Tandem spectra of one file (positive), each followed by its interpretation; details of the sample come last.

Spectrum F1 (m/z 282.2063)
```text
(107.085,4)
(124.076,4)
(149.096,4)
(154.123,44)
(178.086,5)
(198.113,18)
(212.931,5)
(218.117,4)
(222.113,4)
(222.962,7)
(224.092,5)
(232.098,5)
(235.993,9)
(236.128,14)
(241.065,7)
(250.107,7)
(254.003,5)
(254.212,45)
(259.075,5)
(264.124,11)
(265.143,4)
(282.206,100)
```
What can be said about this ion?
Low-mass fragments fit 154.123 C9H16NO+, 107.085 C8H11+. RT = 322 s

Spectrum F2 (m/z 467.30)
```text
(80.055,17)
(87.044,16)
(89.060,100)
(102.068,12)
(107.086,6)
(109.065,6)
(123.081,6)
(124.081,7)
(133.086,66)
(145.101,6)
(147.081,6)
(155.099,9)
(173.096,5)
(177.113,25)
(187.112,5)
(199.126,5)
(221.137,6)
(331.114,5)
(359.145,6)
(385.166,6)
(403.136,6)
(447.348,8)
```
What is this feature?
Low-mass fragments fit 145.101 C11H13+, 133.086 C6H13O3+, 123.081 C8H11O+, 109.065 C7H9O+, 107.086 C8H11+, 89.060 C4H9O2+, 87.044 C4H7O2+. Possible markers: 133.086 (polyethylene glycol unit), 89.060 (polyethylene glycol unit). RT = 323 s

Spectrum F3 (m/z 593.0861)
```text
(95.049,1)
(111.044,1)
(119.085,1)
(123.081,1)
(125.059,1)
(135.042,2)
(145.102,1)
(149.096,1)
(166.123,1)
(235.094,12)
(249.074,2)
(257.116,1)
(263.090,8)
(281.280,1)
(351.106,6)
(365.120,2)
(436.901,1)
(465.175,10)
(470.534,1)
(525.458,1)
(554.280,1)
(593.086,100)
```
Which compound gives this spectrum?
Low-mass fragments fit 166.123 C10H16NO+, 149.096 C10H13O+, 145.102 C11H13+, 123.081 C8H11O+, 119.085 C9H11+, 95.049 C6H7O+. RT = 338 s

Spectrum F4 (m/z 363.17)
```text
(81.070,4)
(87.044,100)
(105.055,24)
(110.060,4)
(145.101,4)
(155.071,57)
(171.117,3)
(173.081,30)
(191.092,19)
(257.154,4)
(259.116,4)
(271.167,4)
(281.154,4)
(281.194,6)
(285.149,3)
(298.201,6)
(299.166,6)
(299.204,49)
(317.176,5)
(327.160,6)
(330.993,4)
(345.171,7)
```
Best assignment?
Low-mass fragments fit 155.071 C8H11O3+, 105.055 C4H9O3+, 87.044 C4H7O2+. RT = 372 s

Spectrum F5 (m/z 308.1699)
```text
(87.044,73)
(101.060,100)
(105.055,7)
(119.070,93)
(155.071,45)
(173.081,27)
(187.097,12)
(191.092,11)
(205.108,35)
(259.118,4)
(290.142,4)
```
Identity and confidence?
Low-mass fragments fit 119.070 C5H11O3+, 105.055 C4H9O3+, 101.060 C5H9O2+, 87.044 C4H7O2+. RT = 373 s

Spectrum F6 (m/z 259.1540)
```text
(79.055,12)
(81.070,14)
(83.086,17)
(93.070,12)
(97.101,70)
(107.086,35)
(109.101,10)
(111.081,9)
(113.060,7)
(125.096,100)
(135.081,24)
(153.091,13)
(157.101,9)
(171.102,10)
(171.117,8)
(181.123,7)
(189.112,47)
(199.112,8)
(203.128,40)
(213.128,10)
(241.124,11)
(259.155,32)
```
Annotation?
Low-mass fragments fit 171.117 C13H15+, 171.102 C9H15O3+, 125.096 C8H13O+, 113.060 C6H9O2+, 111.081 C7H11O+, 109.101 C8H13+, 107.086 C8H11+, 97.101 C7H13+, 93.070 C7H9+, 83.086 C6H11+, 81.070 C6H9+, 79.055 C6H7+. RT = 385 s

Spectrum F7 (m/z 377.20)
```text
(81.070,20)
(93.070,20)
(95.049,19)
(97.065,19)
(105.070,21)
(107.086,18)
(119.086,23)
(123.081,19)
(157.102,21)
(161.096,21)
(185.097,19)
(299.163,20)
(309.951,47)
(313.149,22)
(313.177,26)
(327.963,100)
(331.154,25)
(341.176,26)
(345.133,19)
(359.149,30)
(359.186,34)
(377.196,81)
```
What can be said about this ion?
Low-mass fragments fit 157.102 C12H13+, 123.081 C8H11O+, 119.086 C9H11+, 107.086 C8H11+, 105.070 C8H9+, 97.065 C6H9O+, 95.049 C6H7O+, 93.070 C7H9+, 81.070 C6H9+. RT = 403 s

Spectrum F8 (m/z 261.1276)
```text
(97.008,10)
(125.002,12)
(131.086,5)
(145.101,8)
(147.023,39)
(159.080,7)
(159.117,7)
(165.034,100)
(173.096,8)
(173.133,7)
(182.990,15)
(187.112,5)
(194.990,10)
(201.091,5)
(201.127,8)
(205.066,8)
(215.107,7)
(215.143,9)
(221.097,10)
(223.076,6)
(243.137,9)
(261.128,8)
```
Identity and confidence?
No confident match or formula. RT = 415 s

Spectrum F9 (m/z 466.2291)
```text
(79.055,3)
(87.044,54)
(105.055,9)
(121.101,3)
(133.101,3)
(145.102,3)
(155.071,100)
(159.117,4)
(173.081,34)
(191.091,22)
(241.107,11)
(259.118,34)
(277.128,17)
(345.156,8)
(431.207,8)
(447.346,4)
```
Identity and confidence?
Low-mass fragments fit 155.071 C8H11O3+, 105.055 C4H9O3+, 87.044 C4H7O2+. RT = 434 s

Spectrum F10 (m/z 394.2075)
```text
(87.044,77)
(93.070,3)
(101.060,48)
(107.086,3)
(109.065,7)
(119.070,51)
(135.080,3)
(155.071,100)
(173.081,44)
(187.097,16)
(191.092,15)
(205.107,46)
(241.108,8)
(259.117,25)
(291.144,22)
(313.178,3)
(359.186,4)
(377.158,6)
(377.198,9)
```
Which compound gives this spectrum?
Low-mass fragments fit 155.071 C8H11O3+, 119.070 C5H11O3+, 109.065 C7H9O+, 101.060 C5H9O2+, 87.044 C4H7O2+. RT = 451 s

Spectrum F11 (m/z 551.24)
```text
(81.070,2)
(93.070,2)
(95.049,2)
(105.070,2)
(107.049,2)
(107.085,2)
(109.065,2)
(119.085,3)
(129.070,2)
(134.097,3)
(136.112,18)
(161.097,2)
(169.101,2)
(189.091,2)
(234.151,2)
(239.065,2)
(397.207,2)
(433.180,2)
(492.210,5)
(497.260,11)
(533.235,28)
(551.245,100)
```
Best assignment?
Low-mass fragments fit 169.101 C13H13+, 136.112 C9H14N+, 134.097 C9H12N+, 129.070 C10H9+, 119.085 C9H11+, 109.065 C7H9O+, 107.085 C8H11+, 107.049 C7H7O+, 105.070 C8H9+, 95.049 C6H7O+, 93.070 C7H9+, 81.070 C6H9+. RT = 454 s

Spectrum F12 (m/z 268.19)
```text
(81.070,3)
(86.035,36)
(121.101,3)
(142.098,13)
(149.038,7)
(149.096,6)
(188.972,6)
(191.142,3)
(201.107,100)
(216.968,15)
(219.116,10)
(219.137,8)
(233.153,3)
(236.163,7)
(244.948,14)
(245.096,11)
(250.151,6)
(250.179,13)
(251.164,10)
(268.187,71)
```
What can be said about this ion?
Unknown. RT = 460 s

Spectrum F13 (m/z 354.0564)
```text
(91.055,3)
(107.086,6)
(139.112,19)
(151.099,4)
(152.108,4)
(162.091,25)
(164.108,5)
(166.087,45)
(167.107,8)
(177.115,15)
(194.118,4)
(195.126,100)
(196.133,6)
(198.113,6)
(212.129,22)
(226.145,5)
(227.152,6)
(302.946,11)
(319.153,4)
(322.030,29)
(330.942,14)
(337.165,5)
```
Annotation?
Low-mass fragments fit 107.086 C8H11+. RT = 463 s

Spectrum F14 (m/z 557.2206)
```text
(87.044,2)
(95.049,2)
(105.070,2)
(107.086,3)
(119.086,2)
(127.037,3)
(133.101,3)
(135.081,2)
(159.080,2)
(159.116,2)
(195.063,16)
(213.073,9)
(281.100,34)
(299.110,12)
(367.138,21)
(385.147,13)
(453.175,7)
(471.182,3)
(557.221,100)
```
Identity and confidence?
Low-mass fragments fit 135.081 C9H11O+, 133.101 C10H13+, 119.086 C9H11+, 107.086 C8H11+, 105.070 C8H9+, 87.044 C4H7O2+. RT = 485 s

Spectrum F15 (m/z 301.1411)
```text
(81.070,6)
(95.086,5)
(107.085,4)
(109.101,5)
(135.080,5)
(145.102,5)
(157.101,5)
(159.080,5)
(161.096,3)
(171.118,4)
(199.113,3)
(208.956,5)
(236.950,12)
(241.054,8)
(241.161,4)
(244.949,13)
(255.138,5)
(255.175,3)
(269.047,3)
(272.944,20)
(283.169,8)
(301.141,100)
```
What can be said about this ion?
Low-mass fragments fit 171.118 C13H15+, 157.101 C12H13+, 145.102 C11H13+, 109.101 C8H13+, 107.085 C8H11+, 95.086 C7H11+, 81.070 C6H9+. RT = 489 s

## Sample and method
Study organism: Pseudonitzschia
MS platform: Q-Exactive
Preparation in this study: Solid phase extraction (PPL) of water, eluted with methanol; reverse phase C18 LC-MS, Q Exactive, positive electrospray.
Material: coastal seawater dissolved organic matter
Setting: coastal seawater site
Extract: unfiltered
Project: Pseudonitzschia Metabolomes
MassIVE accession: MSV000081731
